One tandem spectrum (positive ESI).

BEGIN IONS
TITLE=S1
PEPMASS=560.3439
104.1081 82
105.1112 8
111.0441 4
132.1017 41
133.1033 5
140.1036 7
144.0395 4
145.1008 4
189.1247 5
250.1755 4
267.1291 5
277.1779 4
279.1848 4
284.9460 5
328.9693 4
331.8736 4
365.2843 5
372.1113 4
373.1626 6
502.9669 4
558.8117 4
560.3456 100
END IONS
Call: Fragments with one fitting formula: 145.1008 C11H13+, 132.1017 C6H14NO2+, 111.0441 C6H7O2+. Elutes at 4.7 min.

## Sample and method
Study organism: Coral
MS platform: Q Exactive
Material: whole coral
Study: Coral Organelles
Accession: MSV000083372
